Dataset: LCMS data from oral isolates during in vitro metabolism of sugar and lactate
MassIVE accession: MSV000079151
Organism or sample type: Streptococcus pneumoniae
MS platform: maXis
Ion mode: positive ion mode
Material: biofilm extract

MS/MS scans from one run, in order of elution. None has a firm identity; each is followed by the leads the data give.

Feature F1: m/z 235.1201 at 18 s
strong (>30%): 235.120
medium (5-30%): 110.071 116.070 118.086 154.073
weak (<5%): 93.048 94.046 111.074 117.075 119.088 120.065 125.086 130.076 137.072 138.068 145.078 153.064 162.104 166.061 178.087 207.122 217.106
[M+H]+ of C11H14N4O2; best candidate, uncertain: Cyclo(his-pro), O=C1C(Cc2cnc[nH]2)N=C(O)C2CCCN12.
Ranked candidates for C11H14N4O2 [M+H]+: 56% Cyclo(his-pro), O=C1C(Cc2cnc[nH]2)N=C(O)C2CCCN12; 44% none of these
Assigned peaks: 235.120 C11H15N4O2+ (precursor); 217.106 C11H13N4O+; 207.122 C10H15N4O+; 178.087 C10H12NO2+; 166.061 C7H8N3O2+; 153.064 C7H9N2O2+; 137.072 C7H9N2O+; 118.086 C5H12NO2+; 116.070 C5H10NO2+; 110.071 C5H8N3+

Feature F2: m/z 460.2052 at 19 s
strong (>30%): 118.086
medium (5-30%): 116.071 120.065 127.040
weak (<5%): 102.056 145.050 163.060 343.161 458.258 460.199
Fragments with one fitting formula: 120.065 C4H10NO3+, 118.086 C5H12NO2+, 116.071 C5H10NO2+.

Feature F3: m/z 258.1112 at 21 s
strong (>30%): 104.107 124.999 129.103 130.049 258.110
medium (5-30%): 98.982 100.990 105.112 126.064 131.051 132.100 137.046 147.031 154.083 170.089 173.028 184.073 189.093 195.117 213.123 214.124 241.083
Best ion formula, uncertain: C8H21NO6P+. This scan alone may not settle the call.

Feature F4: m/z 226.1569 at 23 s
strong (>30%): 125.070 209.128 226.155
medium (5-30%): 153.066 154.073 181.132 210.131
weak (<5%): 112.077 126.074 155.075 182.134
Ion C11H20N3O2+, likely [M+H]+ of C11H19N3O2; structure open.
Ranked candidates for C11H19N3O2 [M+H]+: 39% NCCCCC1NC(=O)C2CCCN2C1=O; 61% none of these
Assigned peaks: 226.155 C11H20N3O2+ (precursor); 209.128 C11H17N2O2+; 181.132 C10H17N2O+; 153.066 C7H9N2O2+; 125.070 C6H9N2O+; 112.077 C6H10NO+

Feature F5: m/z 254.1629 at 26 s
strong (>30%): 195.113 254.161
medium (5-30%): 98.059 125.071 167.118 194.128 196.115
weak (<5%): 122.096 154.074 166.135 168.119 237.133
[M+H]+ of C11H19N5O2; a weak lead is Verpacamide A, NC(N)=NCCCC1NC(=O)C2CCCN2C1=O or something close to it. Likely class: Carboxylic acids and derivatives.
Ranked candidates for C11H19N5O2 [M+H]+: 57% Verpacamide A, NC(N)=NCCCC1NC(=O)C2CCCN2C1=O; 43% none of these
Assigned peaks: 254.161 C11H20N5O2+ (precursor); 237.133 C11H17N4O2+; 195.113 C10H15N2O2+; 194.128 C10H16N3O+; 167.118 C9H15N2O+; 166.135 C9H16N3+; 125.071 C6H9N2O+; 122.096 C8H12N+; 98.059 C5H8NO+

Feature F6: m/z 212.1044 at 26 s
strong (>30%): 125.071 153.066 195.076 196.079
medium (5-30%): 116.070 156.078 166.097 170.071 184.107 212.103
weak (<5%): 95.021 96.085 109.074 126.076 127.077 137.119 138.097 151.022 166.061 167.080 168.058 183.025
Ion C9H14N3O3+, likely [M+H]+ of C9H13N3O3; structure open. Likely class: Carboxylic acids and derivatives.
Ranked candidates for C9H13N3O3 [M+H]+: 21% NC(=O)CC1NC(=O)C2CCCN2C1=O (in silico); 79% none of these
Assigned peaks: 212.103 C9H14N3O3+ (precursor); 195.076 C9H11N2O3+; 184.107 C8H14N3O2+; 166.097 C8H12N3O+; 153.066 C7H9N2O2+; 125.071 C6H9N2O+; 116.070 C5H10NO2+

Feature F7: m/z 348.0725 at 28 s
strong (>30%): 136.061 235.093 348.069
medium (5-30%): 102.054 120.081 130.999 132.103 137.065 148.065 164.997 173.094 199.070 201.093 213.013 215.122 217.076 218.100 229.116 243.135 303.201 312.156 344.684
Ion C10H15N5O7P+, likely [M+H]+ of C10H14N5O7P; structure open.
Assigned peaks: 348.069 C10H15N5O7P+ (precursor); 199.070 C8H11N2O4+; 120.081 C8H10N+; 102.054 C4H8NO2+

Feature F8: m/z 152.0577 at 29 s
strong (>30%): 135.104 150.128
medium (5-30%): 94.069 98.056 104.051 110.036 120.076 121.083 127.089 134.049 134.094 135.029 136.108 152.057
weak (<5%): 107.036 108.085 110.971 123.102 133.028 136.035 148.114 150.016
The ion is C5H6N5O+. This scan alone may not settle the call. Some main peaks are unassigned, so the spectrum may be mixed.

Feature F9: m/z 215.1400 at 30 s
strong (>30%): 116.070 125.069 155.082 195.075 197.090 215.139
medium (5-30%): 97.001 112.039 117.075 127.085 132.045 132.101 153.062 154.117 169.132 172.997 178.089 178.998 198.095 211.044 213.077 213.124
Best ion formula, uncertain: C10H19N2O3+. Some main peaks are unassigned, so the spectrum may be mixed.

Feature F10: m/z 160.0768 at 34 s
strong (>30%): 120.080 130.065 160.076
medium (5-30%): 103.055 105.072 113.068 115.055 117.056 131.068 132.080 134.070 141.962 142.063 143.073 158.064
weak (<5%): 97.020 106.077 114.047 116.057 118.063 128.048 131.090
[M+H]+ of C10H9NO; best candidate, uncertain: quinolin-4-ylmethanol, OCc1ccnc2ccccc12. Likely class: Quinolines and derivatives.
Ranked candidates for C10H9NO [M+H]+: 56% quinolin-4-ylmethanol, OCc1ccnc2ccccc12; 44% none of these
Assigned peaks: 160.076 C10H10NO+ (precursor); 142.063 C10H8N+; 132.080 C9H10N+; 130.065 C9H8N+; 128.048 C9H6N+; 115.055 C9H7+; 103.055 C8H7+

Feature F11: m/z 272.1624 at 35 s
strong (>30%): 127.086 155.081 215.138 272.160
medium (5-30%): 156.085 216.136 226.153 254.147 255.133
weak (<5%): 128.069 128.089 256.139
Best ion formula, uncertain: C12H22N3O4+.
Assigned peaks: 272.160 C12H22N3O4+ (precursor); 255.133 C12H19N2O4+; 254.147 C12H20N3O3+; 226.153 C11H20N3O2+; 215.138 C10H19N2O3+; 155.081 C7H11N2O2+; 128.069 C6H10NO2+; 127.086 C6H11N2O+

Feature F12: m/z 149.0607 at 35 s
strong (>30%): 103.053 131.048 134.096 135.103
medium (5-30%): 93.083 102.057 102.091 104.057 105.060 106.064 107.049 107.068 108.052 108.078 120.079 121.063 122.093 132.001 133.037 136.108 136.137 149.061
Precursor loses H2O to 131.048, C2H2O to 107.049, CH2O2 to 103.053.

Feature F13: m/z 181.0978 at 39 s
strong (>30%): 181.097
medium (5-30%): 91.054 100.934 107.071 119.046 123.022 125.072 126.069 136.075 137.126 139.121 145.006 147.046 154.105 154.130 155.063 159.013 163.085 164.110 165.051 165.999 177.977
Best ion formula, uncertain: C9H13N2O2+. Possibly formed in the source.

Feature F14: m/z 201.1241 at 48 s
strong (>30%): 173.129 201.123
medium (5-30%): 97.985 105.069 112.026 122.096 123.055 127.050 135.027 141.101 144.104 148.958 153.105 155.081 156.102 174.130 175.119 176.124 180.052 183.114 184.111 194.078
Best ion formula, uncertain: C9H17N2O3+. This scan alone may not settle the call.

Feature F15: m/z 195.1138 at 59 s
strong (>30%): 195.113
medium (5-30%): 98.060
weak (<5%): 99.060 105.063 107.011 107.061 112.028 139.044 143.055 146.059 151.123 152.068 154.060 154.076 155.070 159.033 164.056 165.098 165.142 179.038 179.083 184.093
Best ion formula, uncertain: C10H15N2O2+. This scan alone may not settle the call.

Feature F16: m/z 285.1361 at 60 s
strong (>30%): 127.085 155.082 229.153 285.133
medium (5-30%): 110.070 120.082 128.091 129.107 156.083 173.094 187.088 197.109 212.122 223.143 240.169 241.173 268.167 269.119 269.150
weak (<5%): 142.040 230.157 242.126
The ion is C15H17N4O2+. Likely class: Carboxylic acids and derivatives. This scan alone may not settle the call.
Ranked candidates: 40% CYCLO(-HIS-PHE), O=C1NC(Cc2cnc[nH]2)C(=O)NC1Cc1ccccc1 as [M+H]+; 12% Phe-his, NC(Cc1ccccc1)C(=O)NC(Cc1cnc[nH]1)C(=O)O as [M+H-H2O]+; 48% none of these
Assigned peaks: 285.133 C15H17N4O2+ (precursor); 242.126 C14H16N3O+; 187.088 C11H11N2O+; 155.082 C7H11N2O2+; 127.085 C6H11N2O+; 110.070 C5H8N3+

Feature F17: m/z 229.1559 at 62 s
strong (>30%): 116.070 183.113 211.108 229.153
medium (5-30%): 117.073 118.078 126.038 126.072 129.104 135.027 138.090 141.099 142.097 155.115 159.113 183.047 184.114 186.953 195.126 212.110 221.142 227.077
Best ion formula, uncertain: C11H21N2O3+. This spectrum alone may not be enough to confirm it.
Assigned peaks: 229.153 C11H21N2O3+ (precursor); 183.113 C9H15N2O2+; 159.113 C7H15N2O2+; 138.090 C8H12NO+; 116.070 C5H10NO2+

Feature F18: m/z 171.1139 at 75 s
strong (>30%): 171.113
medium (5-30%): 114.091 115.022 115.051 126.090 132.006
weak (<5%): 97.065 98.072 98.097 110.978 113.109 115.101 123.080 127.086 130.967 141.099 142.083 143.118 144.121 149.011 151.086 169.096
Ion C8H15N2O2+, likely [M+H]+ of C8H14N2O2; structure open.

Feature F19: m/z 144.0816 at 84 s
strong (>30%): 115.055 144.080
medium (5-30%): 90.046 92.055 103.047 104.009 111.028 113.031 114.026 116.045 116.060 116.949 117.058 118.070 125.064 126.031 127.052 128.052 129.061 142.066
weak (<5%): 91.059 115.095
The ion is C10H10N+.

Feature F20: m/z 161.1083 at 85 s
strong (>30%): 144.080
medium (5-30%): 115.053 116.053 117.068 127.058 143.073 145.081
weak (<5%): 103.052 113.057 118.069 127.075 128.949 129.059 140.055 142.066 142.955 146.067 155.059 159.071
[M+H]+ of C10H12N2, probably Tryptamine, NCCc1c[nH]c2ccccc12.
Ranked candidates for C10H12N2 [M+H]+: 81% Tryptamine, NCCc1c[nH]c2ccccc12; 19% none of these
Assigned peaks: 144.080 C10H10N+; 117.068 C9H9+; 115.053 C9H7+

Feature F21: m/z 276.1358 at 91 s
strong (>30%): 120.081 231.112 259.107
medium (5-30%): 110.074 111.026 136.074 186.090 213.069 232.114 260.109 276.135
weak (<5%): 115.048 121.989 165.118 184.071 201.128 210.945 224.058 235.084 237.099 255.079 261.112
[M+H]+ of C14H17N3O3; a weak lead is Cyclo(S-Phe-S-Gln), NC(=O)CCC1NC(=O)C(Cc2ccccc2)NC1=O or something close to it. Likely class: Carboxylic acids and derivatives.
Ranked candidates for C14H17N3O3 [M+H]+: 60% Cyclo(S-Phe-S-Gln), NC(=O)CCC1NC(=O)C(Cc2ccccc2)NC1=O; 40% none of these
Assigned peaks: 276.135 C14H18N3O3+ (precursor); 259.107 C14H15N2O3+; 231.112 C13H15N2O2+; 186.090 C12H12NO+; 184.071 C7H10N3O3+; 136.074 C8H10NO+; 120.081 C8H10N+

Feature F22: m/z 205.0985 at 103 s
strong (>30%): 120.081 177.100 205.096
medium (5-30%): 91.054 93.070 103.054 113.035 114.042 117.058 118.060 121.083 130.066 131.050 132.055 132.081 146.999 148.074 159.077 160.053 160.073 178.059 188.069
Ion C11H13N2O2+, likely [M+H]+ of C11H12N2O2; structure open.
Assigned peaks: 205.096 C11H13N2O2+ (precursor); 188.069 C11H10NO2+; 148.074 C9H10NO+; 132.081 C9H10N+; 131.050 C9H7O+; 130.066 C9H8N+; 120.081 C8H10N+; 113.035 C4H5N2O2+; 103.054 C8H7+; 93.070 C7H9+; 91.054 C7H7+
